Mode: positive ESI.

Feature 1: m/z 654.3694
67.0550 3
83.0862 4
97.0289 18 C5H5O2+
109.0288 16 C6H5O2+
109.1015 100 C8H13+
127.0392 14 C6H7O3+
127.1119 19 C8H15O+
145.0495 3
169.0497 4
187.0604 4 C8H11O5+
223.1329 52 C13H19O3+
271.1539 9 C14H23O5+
289.1646 40 C14H25O6+
331.1754 6 C16H27O7+
Annotation: [M+NH4]+ of C30H52O14; a weak lead is CCC(C)CCCC(=O)OC1C(OC2(CO)OC(COC(C)=O)C(O)C2O)OC(CO)C(O)C1OC(=O)CCCC(C)CC or something close to it. Class: Saccharolipids. Retention time: 7.7 min.
Chance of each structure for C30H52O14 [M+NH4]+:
  CCC(C)CCCC(=O)OC1C(OC2(CO)OC(COC(C)=O)C(O)C2O)OC(CO)C(O)C1OC(=O)CCCC(C)CC 0.13
  not listed 0.87

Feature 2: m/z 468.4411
62.0609 6 C2H8NO+
85.0654 2
102.0917 3 C5H12NO+
123.1169 3 C9H15+
311.2945 16 C20H39O2+
328.3210 12 C20H42NO2+
368.3523 58 C23H46NO2+
412.3785 2
468.4413 100 C29H58NO3+ (precursor)
Annotation: [M+H]+ of C29H57NO3; probably CCCCCCCCCCCCCCCCCC(=O)OCCN1C(C)(C)CC(O)CC1(C)C or a near isomer. Retention time: 7.7 min.
Chance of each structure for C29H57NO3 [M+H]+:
  CCCCCCCCCCCCCCCCCC(=O)OCCN1C(C)(C)CC(O)CC1(C)C 0.71
  not listed 0.29

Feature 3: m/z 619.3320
67.0550 8 C5H7+
69.0342 4
81.0341 9 C5H5O+
97.0289 13 C5H5O2+
99.0446 4
109.0288 62 C6H5O2+
109.1015 100 C8H13+
127.0392 48 C6H7O3+
127.1119 10 C8H15O+
169.0497 8 C8H9O4+
187.0602 16 C8H11O5+
223.1328 5 C13H19O3+
271.1541 23 C14H23O5+
331.1749 8 C16H27O7+
Annotation: [M+H-H2O]+ of C30H52O14; a weak lead is CCC(C)CCCC(=O)OC1C(OC2(CO)OC(COC(C)=O)C(O)C2O)OC(CO)C(O)C1OC(=O)CCCC(C)CC or something close to it. Class: Saccharolipids. Retention time: 7.7 min.

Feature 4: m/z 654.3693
67.0550 4
83.0861 3
97.0289 19 C5H5O2+
99.0446 3
109.0288 15 C6H5O2+
109.1015 100 C8H13+
127.0392 12 C6H7O3+
127.1120 26 C8H15O+
169.0495 4
187.0601 4 C8H11O5+
223.1330 49 C13H19O3+
271.1541 8 C14H23O5+
289.1646 40 C14H25O6+
331.1753 5 C16H27O7+
Annotation: [M+NH4]+ of C30H52O14; a weak lead is CCC(C)CCCC(=O)OC1C(OC2(CO)OC(COC(C)=O)C(O)C2O)OC(CO)C(O)C1OC(=O)CCCC(C)CC or something close to it. Retention time: 7.7 min.
Chance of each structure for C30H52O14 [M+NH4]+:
  CCC(C)CCCC(=O)OC1C(OC2(CO)OC(COC(C)=O)C(O)C2O)OC(CO)C(O)C1OC(=O)CCCC(C)CC 0.13
  not listed 0.87

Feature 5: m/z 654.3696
67.0549 5 C5H7+
97.0288 22 C5H5O2+
99.0445 5 C5H7O2+
109.0288 17 C6H5O2+
109.1015 100 C8H13+
127.0391 16 C6H7O3+
127.1119 35 C8H15O+
145.0496 3
169.0499 4
187.0603 5 C8H11O5+
223.1329 58 C13H19O3+
271.1540 10 C14H23O5+
289.1645 49 C14H25O6+
331.1756 7 C16H27O7+
Annotation: [M+NH4]+ of C30H52O14; a weak lead is CCC(C)CCCC(=O)OC1C(OC2(CO)OC(COC(C)=O)C(O)C2O)OC(CO)C(O)C1OC(=O)CCCC(C)CC or something close to it. Retention time: 7.7 min.
Chance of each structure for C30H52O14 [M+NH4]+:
  CCC(C)CCCC(=O)OC1C(OC2(CO)OC(COC(C)=O)C(O)C2O)OC(CO)C(O)C1OC(=O)CCCC(C)CC 0.13
  not listed 0.87

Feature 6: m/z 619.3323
67.0550 11 C5H7+
81.0343 9 C5H5O+
81.0706 7 C6H9+
95.0859 9 C7H11+
97.0289 12 C5H5O2+
109.0288 59 C6H5O2+
109.1015 100 C8H13+
127.0391 49 C6H7O3+
127.1119 14 C8H15O+
169.0497 9 C8H9O4+
187.0602 17 C8H11O5+
271.1538 24 C14H23O5+
331.1749 9 C16H27O7+
341.3037 7
Annotation: [M+H-H2O]+ of C30H52O14; a weak lead is CCC(C)CCCC(=O)OC1C(OC2(CO)OC(COC(C)=O)C(O)C2O)OC(CO)C(O)C1OC(=O)CCCC(C)CC or something close to it. Retention time: 7.7 min.

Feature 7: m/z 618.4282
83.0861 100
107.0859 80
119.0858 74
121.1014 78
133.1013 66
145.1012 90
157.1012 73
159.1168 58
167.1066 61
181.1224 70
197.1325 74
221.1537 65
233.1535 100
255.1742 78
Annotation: By mass alone: 159.1168 C12H15+, 157.1012 C12H13+, 145.1012 C11H13+, 133.1013 C10H13+, 121.1014 C9H13+, 119.0858 C9H11+, 107.0859 C8H11+, 83.0861 C6H11+. Candidate ion formulas, none certain: C36H61NO5P+, score 0.28. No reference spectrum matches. Retention time: 7.9 min.

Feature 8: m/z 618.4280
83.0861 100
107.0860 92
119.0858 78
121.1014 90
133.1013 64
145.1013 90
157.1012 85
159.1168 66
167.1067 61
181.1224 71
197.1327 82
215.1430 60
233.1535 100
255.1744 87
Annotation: By mass alone: 159.1168 C12H15+, 157.1012 C12H13+, 145.1013 C11H13+, 133.1013 C10H13+, 121.1014 C9H13+, 119.0858 C9H11+, 107.0860 C8H11+, 83.0861 C6H11+. Candidate ion formulas, none certain: C36H61NO5P+, score 0.28. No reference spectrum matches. Retention time: 7.9 min.

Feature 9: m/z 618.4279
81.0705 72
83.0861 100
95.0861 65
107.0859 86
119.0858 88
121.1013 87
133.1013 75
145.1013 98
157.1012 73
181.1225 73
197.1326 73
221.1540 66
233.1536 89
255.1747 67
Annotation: By mass alone: 157.1012 C12H13+, 145.1013 C11H13+, 133.1013 C10H13+, 121.1013 C9H13+, 119.0858 C9H11+, 107.0859 C8H11+, 95.0861 C7H11+, 83.0861 C6H11+, 81.0705 C6H9+. Candidate ion formulas, none certain: C36H61NO5P+, score 0.28. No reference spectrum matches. Retention time: 8.1 min.

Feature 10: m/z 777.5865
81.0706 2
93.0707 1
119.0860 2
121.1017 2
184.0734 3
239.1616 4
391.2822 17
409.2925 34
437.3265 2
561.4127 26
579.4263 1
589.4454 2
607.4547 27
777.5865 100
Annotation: By mass alone: 121.1017 C9H13+, 119.0860 C9H11+. No confident formula. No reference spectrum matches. Retention time: 8.1 min.

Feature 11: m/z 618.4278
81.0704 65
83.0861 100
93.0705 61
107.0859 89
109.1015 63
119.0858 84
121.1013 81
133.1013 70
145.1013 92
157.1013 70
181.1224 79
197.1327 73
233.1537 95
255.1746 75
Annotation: By mass alone: 157.1013 C12H13+, 145.1013 C11H13+, 133.1013 C10H13+, 121.1013 C9H13+, 119.0858 C9H11+, 109.1015 C8H13+, 107.0859 C8H11+, 93.0705 C7H9+, 83.0861 C6H11+, 81.0704 C6H9+. Candidate ion formulas, none certain: C36H61NO5P+, score 0.28. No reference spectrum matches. Retention time: 8.1 min.

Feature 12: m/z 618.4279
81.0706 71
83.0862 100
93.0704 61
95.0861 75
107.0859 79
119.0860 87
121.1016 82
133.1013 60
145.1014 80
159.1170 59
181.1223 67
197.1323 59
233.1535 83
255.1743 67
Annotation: By mass alone: 159.1170 C12H15+, 145.1014 C11H13+, 133.1013 C10H13+, 121.1016 C9H13+, 119.0860 C9H11+, 107.0859 C8H11+, 95.0861 C7H11+, 93.0704 C7H9+, 83.0862 C6H11+. No confident formula. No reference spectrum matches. Retention time: 8.1 min.

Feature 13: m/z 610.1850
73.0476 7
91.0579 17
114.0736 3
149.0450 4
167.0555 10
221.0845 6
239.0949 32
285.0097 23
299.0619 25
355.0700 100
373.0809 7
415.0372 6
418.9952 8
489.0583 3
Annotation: Reads as siloxane background ion. Retention time: 8.1 min.

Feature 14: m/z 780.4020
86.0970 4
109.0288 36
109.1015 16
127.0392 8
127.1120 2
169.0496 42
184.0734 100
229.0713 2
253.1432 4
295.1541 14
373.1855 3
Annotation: By mass alone: 169.0496 C8H9O4+, 127.0392 C6H7O3+, 109.1015 C8H13+, 109.0288 C6H5O2+. No confident formula. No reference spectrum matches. Retention time: 8.2 min.

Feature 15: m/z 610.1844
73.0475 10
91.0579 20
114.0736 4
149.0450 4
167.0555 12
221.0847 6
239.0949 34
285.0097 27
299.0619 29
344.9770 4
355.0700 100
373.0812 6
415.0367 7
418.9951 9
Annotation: Reads as siloxane background ion. Retention time: 8.2 min.

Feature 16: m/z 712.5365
60.0452 11 C2H6NO+
67.0550 10 C5H7+
81.0705 12 C6H9+
82.0657 10 C5H8N+
95.0860 12 C7H11+
109.1015 10 C8H13+
159.1170 9 C12H15+
243.2107 39 C18H27+
260.2373 100 C18H30N+
272.2585 19 C16H34NO2+
278.2477 15 C18H32NO+
368.3160 13 C22H42NO3+
514.4619 17 C34H60NO2+
532.4728 19 C34H62NO3+
Annotation: A weak lead: HexCer 34:3;O3, C40H73NO9, [M+H]+. Retention time: 8.2 min.

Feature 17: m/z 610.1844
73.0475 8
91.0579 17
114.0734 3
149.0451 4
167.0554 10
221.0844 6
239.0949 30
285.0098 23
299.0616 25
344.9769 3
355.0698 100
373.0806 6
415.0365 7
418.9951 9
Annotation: Reads as siloxane background ion. Retention time: 8.2 min.

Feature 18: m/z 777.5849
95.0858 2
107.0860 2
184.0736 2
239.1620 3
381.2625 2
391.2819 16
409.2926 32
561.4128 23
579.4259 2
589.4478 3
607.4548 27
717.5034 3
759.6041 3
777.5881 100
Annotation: By mass alone: 107.0860 C8H11+, 95.0858 C7H11+. No confident formula. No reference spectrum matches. Retention time: 8.2 min.

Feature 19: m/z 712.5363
60.0452 11 C2H6NO+
67.0550 9 C5H7+
81.0705 13 C6H9+
82.0658 11 C5H8N+
95.0861 12 C7H11+
109.1016 11 C8H13+
231.2110 10 C17H27+
243.2109 40 C18H27+
260.2375 100 C18H30N+
272.2587 18 C16H34NO2+
278.2479 15 C18H32NO+
368.3159 13 C22H42NO3+
514.4622 18 C34H60NO2+
532.4733 20 C34H62NO3+
Annotation: A weak lead: HexCer 34:3;O3, C40H73NO9, [M+H]+. Retention time: 8.2 min.

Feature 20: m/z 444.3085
55.0551 8 C4H7+
57.0707 25 C4H9+
59.0500 3
83.0862 17 C6H11+
98.9847 4 H4O4P+
101.0966 35 C6H13O+
125.0001 3
143.0106 9 C2H8O5P+
199.0731 100 C6H16O5P+
225.0893 2
243.0988 3
299.1620 76 C12H28O6P+
399.2508 38 C18H40O7P+
Annotation: Likely formula C20H43O7P ([M+NH4]+, ion C20H47NO7P+). Retention time: 8.2 min.

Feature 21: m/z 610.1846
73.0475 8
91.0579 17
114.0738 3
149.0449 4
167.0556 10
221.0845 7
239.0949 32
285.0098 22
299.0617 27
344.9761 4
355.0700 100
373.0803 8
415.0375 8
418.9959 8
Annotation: Reads as siloxane background ion. Retention time: 8.2 min.

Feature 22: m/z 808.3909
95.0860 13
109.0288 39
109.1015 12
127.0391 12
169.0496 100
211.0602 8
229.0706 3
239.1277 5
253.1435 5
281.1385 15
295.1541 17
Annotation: By mass alone: 169.0496 C8H9O4+, 127.0391 C6H7O3+, 109.1015 C8H13+, 109.0288 C6H5O2+, 95.0860 C7H11+. No confident formula. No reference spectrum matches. Retention time: 8.3 min.

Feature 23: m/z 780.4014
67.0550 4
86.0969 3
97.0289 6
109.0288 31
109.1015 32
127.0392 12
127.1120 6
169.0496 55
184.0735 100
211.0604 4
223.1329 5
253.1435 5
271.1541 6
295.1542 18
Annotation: By mass alone: 169.0496 C8H9O4+, 127.1120 C8H15O+, 127.0392 C6H7O3+, 109.1015 C8H13+, 109.0288 C6H5O2+, 97.0289 C5H5O2+. No confident formula. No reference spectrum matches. Retention time: 8.3 min.

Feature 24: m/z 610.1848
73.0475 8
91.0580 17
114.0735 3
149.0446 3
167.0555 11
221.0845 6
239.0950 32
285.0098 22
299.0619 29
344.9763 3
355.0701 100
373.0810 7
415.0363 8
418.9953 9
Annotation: Reads as siloxane background ion. Retention time: 8.3 min.

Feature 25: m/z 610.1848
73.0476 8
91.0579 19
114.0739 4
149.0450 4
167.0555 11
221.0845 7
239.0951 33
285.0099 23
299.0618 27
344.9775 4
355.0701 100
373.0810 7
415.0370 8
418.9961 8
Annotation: Reads as siloxane background ion. Retention time: 8.3 min.

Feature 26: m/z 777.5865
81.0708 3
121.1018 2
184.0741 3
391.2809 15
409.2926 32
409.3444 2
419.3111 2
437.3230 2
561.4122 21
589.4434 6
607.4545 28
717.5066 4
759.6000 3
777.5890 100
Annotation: By mass alone: 121.1018 C9H13+. No confident formula. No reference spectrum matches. Retention time: 8.4 min.

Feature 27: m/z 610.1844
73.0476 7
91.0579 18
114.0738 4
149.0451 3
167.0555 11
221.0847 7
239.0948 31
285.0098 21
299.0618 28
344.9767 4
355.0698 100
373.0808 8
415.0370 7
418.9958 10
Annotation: Reads as siloxane background ion. Retention time: 8.4 min.

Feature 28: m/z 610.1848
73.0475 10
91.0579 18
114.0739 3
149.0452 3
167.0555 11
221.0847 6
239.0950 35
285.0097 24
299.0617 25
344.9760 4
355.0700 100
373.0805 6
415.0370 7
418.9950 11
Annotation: Reads as siloxane background ion. Retention time: 8.4 min.

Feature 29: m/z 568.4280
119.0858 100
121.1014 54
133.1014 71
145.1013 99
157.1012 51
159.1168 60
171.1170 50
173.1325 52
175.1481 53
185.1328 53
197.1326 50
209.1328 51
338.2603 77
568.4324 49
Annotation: By mass alone: 173.1325 C13H17+, 171.1170 C13H15+, 159.1168 C12H15+, 157.1012 C12H13+, 145.1013 C11H13+, 133.1014 C10H13+, 121.1014 C9H13+, 119.0858 C9H11+. Candidate ion formulas, none certain: C36H59NO2P+, score 0.15. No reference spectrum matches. Retention time: 8.4 min.

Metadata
Study organism: Viridiplantae
Mass spectrometer: Orbitrap Fusion
Setting: botanical garden, adult live plants
Dataset: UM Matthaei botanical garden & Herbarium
Keywords: Plant peptides
Accession: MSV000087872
